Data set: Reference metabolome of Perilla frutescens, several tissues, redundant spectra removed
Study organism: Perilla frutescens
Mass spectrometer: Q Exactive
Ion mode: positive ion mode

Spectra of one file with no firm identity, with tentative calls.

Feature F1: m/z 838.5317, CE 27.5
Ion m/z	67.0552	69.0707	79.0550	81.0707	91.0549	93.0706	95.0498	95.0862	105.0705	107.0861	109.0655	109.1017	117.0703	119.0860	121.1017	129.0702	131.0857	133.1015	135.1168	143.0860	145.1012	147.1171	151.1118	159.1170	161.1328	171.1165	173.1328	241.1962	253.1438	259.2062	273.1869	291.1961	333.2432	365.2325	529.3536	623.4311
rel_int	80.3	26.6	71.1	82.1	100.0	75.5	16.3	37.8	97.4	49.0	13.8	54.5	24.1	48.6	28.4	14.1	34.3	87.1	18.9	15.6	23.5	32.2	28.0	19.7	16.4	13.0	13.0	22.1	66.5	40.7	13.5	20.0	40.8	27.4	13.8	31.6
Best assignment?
Tentative composition C45H76NO13+. Estimated probability 0.56.
Assigned peaks: 529.3536 C32H49O6+; 365.2325 C21H33O5+; 333.2432 C21H33O3+; 291.1961 C18H27O3+; 259.2062 C18H27O+; 253.1438 C14H21O4+; 241.1962 C18H25+; 173.1328 C13H17+; 171.1165 C13H15+; 161.1328 C12H17+; 159.1170 C12H15+; 151.1118 C10H15O+; 147.1171 C11H15+; 145.1012 C11H13+; 143.0860 C11H11+; 135.1168 C10H15+; 133.1015 C10H13+; 131.0857 C10H11+; 129.0702 C10H9+; 121.1017 C9H13+; 119.0860 C9H11+; 117.0703 C9H9+; 109.1017 C8H13+; 109.0655 C7H9O+; 107.0861 C8H11+; 105.0705 C8H9+; 95.0862 C7H11+; 95.0498 C6H7O+; 93.0706 C7H9+; 91.0549 C7H7+; 81.0707 C6H9+; 79.0550 C6H7+; 69.0707 C5H9+; 67.0552 C5H7+

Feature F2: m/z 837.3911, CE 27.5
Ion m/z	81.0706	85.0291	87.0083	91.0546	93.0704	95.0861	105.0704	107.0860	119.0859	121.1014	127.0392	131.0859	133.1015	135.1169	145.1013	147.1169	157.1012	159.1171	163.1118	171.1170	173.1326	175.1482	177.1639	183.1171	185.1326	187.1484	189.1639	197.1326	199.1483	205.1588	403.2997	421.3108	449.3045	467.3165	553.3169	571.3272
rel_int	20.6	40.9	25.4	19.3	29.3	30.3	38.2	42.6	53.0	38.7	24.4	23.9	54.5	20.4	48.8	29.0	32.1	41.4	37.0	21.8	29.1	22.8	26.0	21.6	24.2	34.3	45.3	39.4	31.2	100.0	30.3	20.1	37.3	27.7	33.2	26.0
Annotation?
Tentative composition C42H61O17+. Estimated probability 0.59.
Assigned peaks: 571.3272 C33H47O8+; 553.3169 C33H45O7+; 467.3165 C30H43O4+; 421.3108 C29H41O2+; 403.2997 C29H39O+; 205.1588 C14H21O+; 199.1483 C15H19+; 197.1326 C15H17+; 189.1639 C14H21+; 187.1484 C14H19+; 185.1326 C14H17+; 183.1171 C14H15+; 177.1639 C13H21+; 175.1482 C13H19+; 173.1326 C13H17+; 171.1170 C13H15+; 163.1118 C11H15O+; 159.1171 C12H15+; 157.1012 C12H13+; 147.1169 C11H15+; 145.1013 C11H13+; 135.1169 C10H15+; 133.1015 C10H13+; 131.0859 C10H11+; 127.0392 C6H7O3+; 121.1014 C9H13+; 119.0859 C9H11+; 107.0860 C8H11+; 105.0704 C8H9+; 95.0861 C7H11+; 93.0704 C7H9+; 91.0546 C7H7+; 87.0083 C3H3O3+; 85.0291 C4H5O2+; 81.0706 C6H9+

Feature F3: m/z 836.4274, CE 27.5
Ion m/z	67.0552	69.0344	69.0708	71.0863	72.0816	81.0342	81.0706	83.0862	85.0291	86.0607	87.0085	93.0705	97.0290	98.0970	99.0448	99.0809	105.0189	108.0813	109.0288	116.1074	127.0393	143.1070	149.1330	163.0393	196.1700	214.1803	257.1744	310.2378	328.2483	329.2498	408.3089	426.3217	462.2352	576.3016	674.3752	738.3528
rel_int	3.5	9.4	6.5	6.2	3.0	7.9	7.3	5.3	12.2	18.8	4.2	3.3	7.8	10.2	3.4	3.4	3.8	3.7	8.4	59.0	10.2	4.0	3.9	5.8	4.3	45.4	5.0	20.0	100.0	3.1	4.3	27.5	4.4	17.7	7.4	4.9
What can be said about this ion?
Fragments with one fitting formula: 127.0393 C6H7O3+, 116.1074 C6H14NO+, 109.0288 C6H5O2+, 98.0970 C6H12N+, 97.0290 C5H5O2+, 86.0607 C4H8NO+, 85.0291 C4H5O2+, 83.0862 C6H11+.

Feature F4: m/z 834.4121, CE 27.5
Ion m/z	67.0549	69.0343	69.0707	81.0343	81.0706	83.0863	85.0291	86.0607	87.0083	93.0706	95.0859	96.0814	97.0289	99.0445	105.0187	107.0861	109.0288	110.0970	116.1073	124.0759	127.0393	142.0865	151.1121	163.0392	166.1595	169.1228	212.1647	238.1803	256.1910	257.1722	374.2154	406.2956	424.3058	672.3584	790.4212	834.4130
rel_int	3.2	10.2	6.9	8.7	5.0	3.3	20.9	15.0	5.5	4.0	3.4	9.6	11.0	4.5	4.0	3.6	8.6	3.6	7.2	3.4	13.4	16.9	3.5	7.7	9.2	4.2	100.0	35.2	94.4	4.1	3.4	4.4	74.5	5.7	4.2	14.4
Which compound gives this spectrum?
Tentative composition C39H64NO18+. Estimated probability 0.58.
Assigned peaks: 834.4130 C39H64NO18+ precursor; 424.3058 C24H42NO5+; 406.2956 C24H40NO4+; 256.1910 C14H26NO3+; 238.1803 C14H24NO2+; 212.1647 C12H22NO2+; 169.1228 C10H17O2+; 166.1595 C11H20N+; 163.0392 C9H7O3+; 142.0865 C7H12NO2+; 127.0393 C6H7O3+; 116.1073 C6H14NO+; 109.0288 C6H5O2+; 105.0187 C3H5O4+; 99.0445 C5H7O2+; 97.0289 C5H5O2+; 96.0814 C6H10N+; 93.0706 C7H9+; 87.0083 C3H3O3+; 86.0607 C4H8NO+; 85.0291 C4H5O2+; 81.0706 C6H9+; 81.0343 C5H5O+; 69.0707 C5H9+; 69.0343 C4H5O+

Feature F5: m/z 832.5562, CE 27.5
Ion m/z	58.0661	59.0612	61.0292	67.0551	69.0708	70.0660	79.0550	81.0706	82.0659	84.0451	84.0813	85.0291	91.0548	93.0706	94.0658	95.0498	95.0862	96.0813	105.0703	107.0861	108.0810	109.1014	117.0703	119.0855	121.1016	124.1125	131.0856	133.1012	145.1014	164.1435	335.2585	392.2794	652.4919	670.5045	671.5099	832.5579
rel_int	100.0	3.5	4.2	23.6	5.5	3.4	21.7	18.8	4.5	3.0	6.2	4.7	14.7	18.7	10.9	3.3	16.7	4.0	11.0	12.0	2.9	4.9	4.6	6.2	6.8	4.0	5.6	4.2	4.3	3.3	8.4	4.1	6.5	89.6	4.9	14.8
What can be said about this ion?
Precursor loses C6H10O5 to 670.5045. Fragments with one fitting formula: 131.0856 C10H11+, 121.1016 C9H13+, 119.0855 C9H11+, 107.0861 C8H11+, 105.0703 C8H9+, 95.0862 C7H11+, 94.0658 C6H8N+, 93.0706 C7H9+, 91.0548 C7H7+, 84.0813 C5H10N+.

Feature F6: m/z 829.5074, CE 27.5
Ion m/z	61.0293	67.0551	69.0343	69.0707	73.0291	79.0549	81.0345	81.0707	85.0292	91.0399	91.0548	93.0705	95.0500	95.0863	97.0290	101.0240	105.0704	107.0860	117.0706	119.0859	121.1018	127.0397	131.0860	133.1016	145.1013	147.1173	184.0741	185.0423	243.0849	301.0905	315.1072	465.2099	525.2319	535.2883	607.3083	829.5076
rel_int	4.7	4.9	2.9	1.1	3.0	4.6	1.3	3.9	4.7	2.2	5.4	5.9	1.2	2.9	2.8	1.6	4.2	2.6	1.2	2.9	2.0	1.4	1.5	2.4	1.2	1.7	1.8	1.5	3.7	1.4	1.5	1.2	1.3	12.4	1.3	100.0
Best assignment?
Fragments with one fitting formula: 147.1173 C11H15+, 145.1013 C11H13+, 133.1016 C10H13+, 131.0860 C10H11+, 127.0397 C6H7O3+, 121.1018 C9H13+, 119.0859 C9H11+, 117.0706 C9H9+, 107.0860 C8H11+, 105.0704 C8H9+, 101.0240 C4H5O3+, 97.0290 C5H5O2+, 93.0705 C7H9+, 91.0548 C7H7+, 79.0549 C6H7+. Commonly read as 91.0548 (benzyl or tropylium), though other structures fit.

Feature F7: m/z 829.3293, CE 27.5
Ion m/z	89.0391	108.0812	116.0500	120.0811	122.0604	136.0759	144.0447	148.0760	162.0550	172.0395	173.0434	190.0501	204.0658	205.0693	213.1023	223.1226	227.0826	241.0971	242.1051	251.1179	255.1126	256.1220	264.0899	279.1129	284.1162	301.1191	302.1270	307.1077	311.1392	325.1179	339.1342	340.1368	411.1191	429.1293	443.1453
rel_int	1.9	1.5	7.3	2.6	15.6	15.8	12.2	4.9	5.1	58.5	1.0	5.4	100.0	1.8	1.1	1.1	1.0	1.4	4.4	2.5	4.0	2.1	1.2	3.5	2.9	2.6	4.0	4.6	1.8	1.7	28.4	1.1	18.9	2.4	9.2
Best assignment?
Fragments with one fitting formula: 136.0759 C8H10NO+, 122.0604 C7H8NO+, 116.0500 C8H6N+. Commonly read as 136.0759 (tyrosine immonium), though other structures fit.

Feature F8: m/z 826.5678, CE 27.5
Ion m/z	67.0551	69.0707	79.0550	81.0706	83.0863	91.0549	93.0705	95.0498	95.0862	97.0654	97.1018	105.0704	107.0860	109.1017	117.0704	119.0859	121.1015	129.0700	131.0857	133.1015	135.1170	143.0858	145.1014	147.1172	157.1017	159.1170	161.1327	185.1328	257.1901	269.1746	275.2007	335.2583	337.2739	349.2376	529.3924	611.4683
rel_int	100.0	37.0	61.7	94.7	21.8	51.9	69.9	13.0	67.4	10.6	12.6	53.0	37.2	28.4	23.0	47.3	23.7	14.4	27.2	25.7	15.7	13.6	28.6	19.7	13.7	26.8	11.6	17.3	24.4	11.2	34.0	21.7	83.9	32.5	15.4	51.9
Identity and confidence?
Fragments with one fitting formula: 161.1327 C12H17+, 159.1170 C12H15+, 157.1017 C12H13+, 147.1172 C11H15+, 145.1014 C11H13+, 143.0858 C11H11+, 135.1170 C10H15+, 133.1015 C10H13+, 131.0857 C10H11+, 129.0700 C10H9+, 121.1015 C9H13+, 119.0859 C9H11+, 117.0704 C9H9+, 109.1017 C8H13+, 107.0860 C8H11+, 105.0704 C8H9+, 97.1018 C7H13+, 97.0654 C6H9O+, 95.0862 C7H11+, 95.0498 C6H7O+, 93.0705 C7H9+, 91.0549 C7H7+. Commonly read as 91.0549 (benzyl or tropylium), though other structures fit.
